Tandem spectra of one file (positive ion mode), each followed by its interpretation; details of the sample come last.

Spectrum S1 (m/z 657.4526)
add_peak(107.049, 2) (C7H7O+)
add_peak(147.080, 2) (C10H11O+)
add_peak(149.060, 2) (C9H9O2+)
add_peak(163.112, 12) (C11H15O+)
add_peak(203.145, 2)
add_peak(219.175, 4) (C15H23O+)
add_peak(267.123, 9) (C14H19O5+)
add_peak(268.126, 2)
add_peak(310.285, 2)
add_peak(323.185, 14) (C18H27O5+)
add_peak(324.188, 3)
add_peak(415.172, 3)
add_peak(433.187, 5)
add_peak(434.188, 2)
add_peak(471.236, 4)
add_peak(489.249, 5)
add_peak(527.298, 3)
add_peak(657.455, 100) (precursor)
Assignment: Ion C34H66NaO10+, likely [M+Na]+ of C34H66O10; structure open. Another ion of the same compound would help confirm this. Confidence 0.77. RT = 6.0 min

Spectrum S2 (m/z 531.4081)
add_peak(97.100, 11)
add_peak(99.118, 10) (C7H15+)
add_peak(105.000, 100) (C3H5O2S+)
add_peak(106.003, 13)
add_peak(111.118, 6)
add_peak(113.129, 5)
add_peak(123.010, 27) (C3H7O3S+)
add_peak(169.192, 6)
add_peak(256.262, 11)
add_peak(273.188, 10) (C15H29O2S+)
add_peak(291.199, 18) (C15H31O3S+)
add_peak(345.211, 39) (C18H33O4S+)
add_peak(367.362, 6)
add_peak(510.496, 23)
add_peak(511.489, 13)
add_peak(512.500, 7)
add_peak(528.506, 6)
add_peak(529.499, 5)
Assignment: Likely CCCCCCCCCCCCOC(=O)CCSCCC(=O)OCCCCCCC(O)CCCCC or a close isomer (C30H58O5S, [M+H]+). Confidence 0.83. RT = 8.1 min

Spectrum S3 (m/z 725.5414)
add_peak(89.059, 7) (C4H9O2+)
add_peak(133.086, 8) (C6H13O3+)
add_peak(171.138, 38) (C10H19O2+)
add_peak(172.142, 5)
add_peak(177.111, 3)
add_peak(227.201, 41) (C14H27O2+)
add_peak(228.205, 6)
add_peak(311.295, 100) (C20H39O2+)
add_peak(312.298, 21)
Assignment: [M+H]+ of C38H76O12; a weak lead is CCCCCCCCCCCCCCCCCC(=O)OCCOCCOCCOCCOCCOCCOCCOCCOCCOCCO or something close to it. Confidence 0.66. RT = 6.4 min.
Possible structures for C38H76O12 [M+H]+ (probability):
- CCCCCCCCCCCCCCCCCC(=O)OCCOCCOCCOCCOCCOCCOCCOCCOCCOCCO: 0.66
- other: 0.34

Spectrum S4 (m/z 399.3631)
add_peak(83.049, 1) (C5H7O+)
add_peak(95.085, 2) (C7H11+)
add_peak(97.064, 22) (C6H9O+)
add_peak(97.101, 1) (C7H13+)
add_peak(98.069, 2)
add_peak(109.064, 23) (C7H9O+)
add_peak(109.101, 2) (C8H13+)
add_peak(110.068, 1)
add_peak(123.081, 5) (C8H11O+)
add_peak(131.085, 2) (C10H11+)
add_peak(133.102, 1) (C10H13+)
add_peak(135.120, 2)
add_peak(201.175, 1)
add_peak(241.200, 1)
add_peak(255.211, 2) (C19H27+)
add_peak(381.353, 7) (C28H45+ (H2O lost))
add_peak(397.382, 3)
add_peak(399.363, 100) (precursor)
Assignment: Tentatively campest-4-en-3-one, CC(C)C(C)CCC(C)C1CCC2C3CCC4=CC(=O)CCC4(C)C3CCC12C (C28H46O, [M+H]+). Confidence 0.67. RT = 8.9 min.
Possible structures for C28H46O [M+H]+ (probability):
- campest-4-en-3-one, CC(C)C(C)CCC(C)C1CCC2C3CCC4=CC(=O)CCC4(C)C3CCC12C: 0.67
- CCC(C)CCCC(C)C1CCC2C3CCC4=CC(=O)CCC4(C)C3CCC12C: 0.03
- other: 0.30

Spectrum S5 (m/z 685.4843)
add_peak(199.169, 1) (C12H23O2+)
add_peak(200.173, 1)
add_peak(227.199, 2) (C14H27O2+)
add_peak(228.204, 1)
add_peak(311.300, 1)
add_peak(312.296, 1)
add_peak(339.326, 4) (C22H43O2+)
add_peak(340.327, 1)
add_peak(485.309, 1) (C24H46NaO8+)
add_peak(513.340, 1) (C26H50NaO8+)
add_peak(514.345, 1)
add_peak(682.542, 1)
add_peak(683.474, 1)
add_peak(683.552, 1)
add_peak(685.486, 100) (precursor)
Assignment: [M+Na]+ of C36H70O10; a weak lead is CCCCCCCCCCCC(=O)OCCOCCOCCOCCOCCOCCOCCOC(=O)CCCCCCCCC or something close to it. Confidence 0.62. RT = 7.1 min.
Possible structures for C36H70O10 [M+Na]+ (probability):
- CCCCCCCCCCCC(=O)OCCOCCOCCOCCOCCOCCOCCOC(=O)CCCCCCCCC: 0.62
- other: 0.38

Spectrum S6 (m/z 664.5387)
add_peak(171.138, 92) (C10H19O2+)
add_peak(172.141, 8)
add_peak(197.116, 7) (C11H17O3+)
add_peak(199.135, 11) (C14H17N+•)
add_peak(199.169, 15) (C12H23O2+)
add_peak(200.136, 4)
add_peak(227.201, 100) (C14H27O2+)
add_peak(228.206, 17)
add_peak(255.233, 14)
add_peak(256.237, 5)
add_peak(283.265, 77)
add_peak(284.270, 14)
add_peak(367.361, 11)
add_peak(485.471, 3)
add_peak(648.507, 3)
add_peak(664.541, 34) (precursor)
Assignment: [M+NH4]+ of C36H70O9; a weak lead is CCCCCCCCCCCCCCCC(=O)OCCOCCOCCOCCOCCOCCOC(=O)CCCCCCC or something close to it. Confidence 0.52. RT = 7.8 min.
Possible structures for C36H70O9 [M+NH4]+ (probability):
- CCCCCCCCCCCCCCCC(=O)OCCOCCOCCOCCOCCOCCOC(=O)CCCCCCC: 0.29
- CCCCCCCCCCCC(=O)OCCOCCOCCOCCOCCOCCOC(=O)CCCCCCCCCCC: 0.28
- CCCCCCCCCCCCCC(=O)OCCOCCOCCOCCOCCOCCOC(=O)CCCCCCCCC (in silico): 0.04
- other: 0.39

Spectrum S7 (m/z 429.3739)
add_peak(95.086, 8) (C7H11+)
add_peak(119.086, 9)
add_peak(135.119, 9)
add_peak(137.097, 6) (C9H13O+)
add_peak(139.075, 6) (C8H11O2+)
add_peak(149.097, 11) (C10H13O+)
add_peak(149.135, 7)
add_peak(163.116, 9)
add_peak(165.091, 69) (C10H13O2+)
add_peak(175.114, 9)
add_peak(189.096, 6)
add_peak(191.109, 13)
add_peak(192.115, 6)
add_peak(205.121, 11) (C13H17O2+)
add_peak(219.133, 7)
add_peak(289.221, 6)
add_peak(427.397, 19)
add_peak(429.374, 100) (precursor)
Assignment: Ion formula probably C29H49O2+. Confidence 0.89. RT = 8.8 min

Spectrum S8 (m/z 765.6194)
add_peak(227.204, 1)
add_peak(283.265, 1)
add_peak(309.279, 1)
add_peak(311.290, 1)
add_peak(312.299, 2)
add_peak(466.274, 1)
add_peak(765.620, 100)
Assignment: Ion formula probably C44H86NaO8+. Another ion of the same compound would help confirm this. RT = 9.2 min

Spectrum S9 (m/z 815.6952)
add_peak(311.295, 100) (C20H39O2+)
add_peak(312.297, 25)
add_peak(419.222, 4)
add_peak(433.200, 3)
add_peak(447.218, 5)
add_peak(461.235, 4)
add_peak(507.280, 4)
add_peak(534.264, 6)
add_peak(535.269, 24)
add_peak(536.273, 9)
add_peak(813.570, 14)
Assignment: Ion formula probably C48H95O9+. Another ion of the same compound would help confirm this. Confidence 0.57. RT = 10.0 min

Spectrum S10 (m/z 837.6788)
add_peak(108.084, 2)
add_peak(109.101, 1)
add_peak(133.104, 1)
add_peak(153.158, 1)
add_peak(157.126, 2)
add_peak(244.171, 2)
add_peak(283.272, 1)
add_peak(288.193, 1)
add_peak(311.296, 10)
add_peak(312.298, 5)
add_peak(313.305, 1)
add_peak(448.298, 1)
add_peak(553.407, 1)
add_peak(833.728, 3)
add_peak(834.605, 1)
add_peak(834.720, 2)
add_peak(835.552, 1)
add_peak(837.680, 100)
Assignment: Low-mass fragments fit 109.101 C8H13+. No formula scored well. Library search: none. RT = 12.0 min

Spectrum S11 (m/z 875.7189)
add_peak(283.264, 100) (C18H35O2+)
add_peak(284.267, 16)
add_peak(311.295, 96) (C20H39O2+)
add_peak(312.299, 19)
Assignment: [M+H]+ of C50H98O11; a weak lead is CCCCCCCCCCCCCCCCCC(=O)OCCOCCOCCOCCOCCOCCOCCOCCOC(=O)CCCCCCCCCCCCCCC or something close to it. Confidence 0.51. RT = 11.8 min.
Possible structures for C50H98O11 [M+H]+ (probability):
- CCCCCCCCCCCCCCCCCC(=O)OCCOCCOCCOCCOCCOCCOCCOCCOC(=O)CCCCCCCCCCCCCCC: 0.40
- other: 0.60

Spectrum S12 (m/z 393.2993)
add_peak(121.029, 5)
add_peak(149.023, 100) (C8H5O3+)
add_peak(150.025, 6)
add_peak(167.032, 12)
add_peak(393.299, 70) (precursor)
Assignment: Ion C24H41O4+, likely [M+H]+ of C24H40O4; structure open. This scan alone may not settle the call. Confidence 0.71. RT = 7.3 min

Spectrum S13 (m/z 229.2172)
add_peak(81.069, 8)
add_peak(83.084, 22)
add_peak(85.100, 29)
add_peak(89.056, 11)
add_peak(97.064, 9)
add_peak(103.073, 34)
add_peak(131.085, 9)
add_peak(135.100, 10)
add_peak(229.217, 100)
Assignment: Ion C14H29O2+, likely [M+H]+ of C14H28O2; structure open. RT = 5.8 min

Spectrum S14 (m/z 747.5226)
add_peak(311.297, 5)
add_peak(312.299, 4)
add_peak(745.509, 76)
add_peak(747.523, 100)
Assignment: Ion formula probably C38H76NaO12+. RT = 6.4 min

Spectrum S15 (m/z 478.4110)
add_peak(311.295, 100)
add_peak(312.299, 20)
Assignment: The ion is C26H56NO6+. Some main peaks are unassigned, so the spectrum may be mixed. RT = 6.8 min

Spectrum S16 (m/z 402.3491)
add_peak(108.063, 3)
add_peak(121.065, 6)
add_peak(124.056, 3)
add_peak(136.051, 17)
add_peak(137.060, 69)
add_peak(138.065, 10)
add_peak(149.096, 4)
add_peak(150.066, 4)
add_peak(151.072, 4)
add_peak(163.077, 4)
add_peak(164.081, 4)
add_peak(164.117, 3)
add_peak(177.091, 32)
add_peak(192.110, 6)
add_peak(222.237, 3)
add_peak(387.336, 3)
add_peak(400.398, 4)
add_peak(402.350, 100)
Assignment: Low-mass fragments fit 149.096 C10H13O+, 121.065 C8H9O+. Candidate ion formulas, none certain: C23H49NO2P+ (score 0.13, explains 47%). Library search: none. RT = 8.5 min

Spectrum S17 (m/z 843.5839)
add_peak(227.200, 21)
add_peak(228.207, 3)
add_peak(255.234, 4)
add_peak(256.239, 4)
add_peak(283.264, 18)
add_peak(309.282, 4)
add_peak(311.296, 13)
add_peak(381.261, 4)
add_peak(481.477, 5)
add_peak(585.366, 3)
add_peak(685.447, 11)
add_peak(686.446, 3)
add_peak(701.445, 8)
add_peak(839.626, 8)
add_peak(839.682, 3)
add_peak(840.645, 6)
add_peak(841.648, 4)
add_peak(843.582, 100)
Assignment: No formula scored well. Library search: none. RT = 7.8 min

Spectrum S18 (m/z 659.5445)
add_peak(227.201, 94) (C14H27O2+)
add_peak(228.204, 14)
add_peak(255.232, 84) (C16H31O2+)
add_peak(256.236, 17)
add_peak(283.263, 100) (C18H35O2+)
add_peak(284.267, 17)
Assignment: Ion formula probably C38H75O8+. Another ion of the same compound would help confirm this. Confidence 0.90. RT = 8.9 min

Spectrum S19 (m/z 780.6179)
add_peak(171.138, 25) (C10H19O2+)
add_peak(199.169, 8) (C12H23O2+)
add_peak(227.201, 80) (C14H27O2+)
add_peak(228.204, 14)
add_peak(255.231, 4) (C16H31O2+)
add_peak(283.264, 24) (C18H35O2+)
add_peak(284.267, 5)
add_peak(780.618, 100) (precursor)
Assignment: Ion formula probably C42H86NO11+. Confidence 0.57. RT = 7.5 min.
Possible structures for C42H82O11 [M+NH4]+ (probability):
- CCCCCCCCCCCCCC(=O)OCCOCCOCCOCCOCCOCCOCCOCCOC(=O)CCCCCCCCCCC (in silico): 0.14
- other: 0.86

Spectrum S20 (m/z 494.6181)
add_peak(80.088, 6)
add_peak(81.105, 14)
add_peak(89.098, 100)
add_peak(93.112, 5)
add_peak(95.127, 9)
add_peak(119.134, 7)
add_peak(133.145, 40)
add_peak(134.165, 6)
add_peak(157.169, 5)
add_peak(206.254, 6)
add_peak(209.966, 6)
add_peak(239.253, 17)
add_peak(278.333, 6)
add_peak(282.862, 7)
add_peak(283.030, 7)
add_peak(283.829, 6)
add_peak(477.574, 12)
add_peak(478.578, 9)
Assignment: Low-mass fragments fit 157.169 C9H21N2+, 133.145 C5H17N4+. No formula scored well. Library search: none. RT = 6.0 min

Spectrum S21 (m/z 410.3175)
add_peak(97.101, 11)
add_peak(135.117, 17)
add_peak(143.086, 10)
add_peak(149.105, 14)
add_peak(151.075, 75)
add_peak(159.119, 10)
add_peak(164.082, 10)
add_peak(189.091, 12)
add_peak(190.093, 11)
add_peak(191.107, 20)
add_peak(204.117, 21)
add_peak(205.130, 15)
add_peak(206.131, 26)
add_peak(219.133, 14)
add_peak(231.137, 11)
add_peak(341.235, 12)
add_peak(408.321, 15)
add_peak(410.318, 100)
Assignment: Low-mass fragments fit 143.086 C11H11+, 135.117 C10H15+, 97.101 C7H13+. No formula scored well. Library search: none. RT = 7.7 min

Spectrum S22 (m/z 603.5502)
add_peak(98.984, 100) (H4O4P+)
add_peak(116.995, 15)
add_peak(267.170, 10)
add_peak(435.358, 7) (C24H52O4P+)
add_peak(603.554, 7)
Assignment: Ion C36H76O4P+, likely [M+H]+ of C36H75O4P; structure open. This scan alone may not settle the call. Confidence 0.77. RT = 9.2 min

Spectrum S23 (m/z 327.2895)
add_peak(81.070, 19) (C6H9+)
add_peak(83.085, 12) (C6H11+)
add_peak(91.054, 13) (C7H7+)
add_peak(95.085, 26) (C7H11+)
add_peak(97.102, 13)
add_peak(109.101, 16) (C8H13+)
add_peak(111.116, 23) (C8H15+)
add_peak(123.116, 15) (C9H15+)
add_peak(125.134, 11)
add_peak(141.126, 49) (C9H17O+)
add_peak(193.159, 8)
add_peak(235.240, 7)
add_peak(245.226, 24) (C18H29+ (C2H10O3 lost))
add_peak(253.253, 65) (C17H33O+ (C3H6O2 lost))
add_peak(263.236, 36) (C18H31O+ (C2H8O2 lost))
add_peak(281.250, 17)
add_peak(299.260, 100)
add_peak(300.267, 13)
Assignment: Ion C20H39O3+, likely [M+H]+ of C20H38O3; structure open. Confidence 0.96. RT = 6.5 min.
Possible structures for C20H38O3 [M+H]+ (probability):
- ethyl 10-oxooctadecanoate, CCCCCCCCC(=O)CCCCCCCCC(=O)OCC: 0.25
- other: 0.75

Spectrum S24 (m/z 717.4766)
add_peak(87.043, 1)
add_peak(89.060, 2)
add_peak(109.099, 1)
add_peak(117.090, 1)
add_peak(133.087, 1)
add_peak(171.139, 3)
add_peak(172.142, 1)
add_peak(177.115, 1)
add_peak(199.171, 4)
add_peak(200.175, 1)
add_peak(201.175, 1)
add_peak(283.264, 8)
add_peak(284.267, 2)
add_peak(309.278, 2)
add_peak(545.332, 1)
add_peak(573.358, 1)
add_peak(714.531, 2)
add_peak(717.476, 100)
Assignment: Low-mass fragments fit 89.060 C4H9O2+, 87.043 C4H7O2+. No formula scored well. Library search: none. RT = 5.8 min

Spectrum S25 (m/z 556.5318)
add_peak(95.083, 5)
add_peak(97.100, 6) (C7H13+)
add_peak(111.117, 5) (C8H15+)
add_peak(227.196, 6)
add_peak(254.247, 9) (C16H32NO+)
add_peak(254.287, 7)
add_peak(266.284, 13) (C18H36N+)
add_peak(282.279, 5) (C18H36NO+)
add_peak(284.296, 38) (C18H38NO+)
add_peak(285.301, 10)
add_peak(302.305, 8) (C18H40NO2+)
add_peak(520.509, 23) (C34H66NO2+ (2 H2O lost))
add_peak(521.518, 7)
add_peak(536.505, 15)
add_peak(538.521, 100) (C34H68NO3+ (H2O lost))
add_peak(539.523, 37)
add_peak(540.528, 7)
add_peak(556.532, 57) (precursor)
Assignment: Likely the lipid Cer 34:0;O3 (C34H69NO4, [M+H]+). Confidence 0.84. RT = 8.3 min

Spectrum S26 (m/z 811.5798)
add_peak(171.138, 97) (C10H19O2+)
add_peak(172.142, 11)
add_peak(199.170, 11) (C12H23O2+)
add_peak(227.201, 100) (C14H27O2+)
add_peak(228.204, 14)
Assignment: [M+H]+ of C42H82O14; a weak lead is CCCCCCCCCCCC(=O)OCCOCCOCCOCCOCCOCCOCCOCCOCCOCCOCCOC(=O)CCCCCCC or something close to it. Confidence 0.52. RT = 6.2 min.
Possible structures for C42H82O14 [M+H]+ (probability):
- CCCCCCCCCCCC(=O)OCCOCCOCCOCCOCCOCCOCCOCCOCCOCCOCCOC(=O)CCCCCCC: 0.42
- CCCCCCCCCCCC(=O)OCCOCCOCCOCCOCCOCCOCCOCCOCCOCCOCCOC(=O)C(CC)CCCC: 0.08
- other: 0.50

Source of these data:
Sample origin: Homo sapiens
MS platform: maXis
Material: feces (swab extract)
Extract: 90% ethanol
Data set: AMG 500 09202016
Tags: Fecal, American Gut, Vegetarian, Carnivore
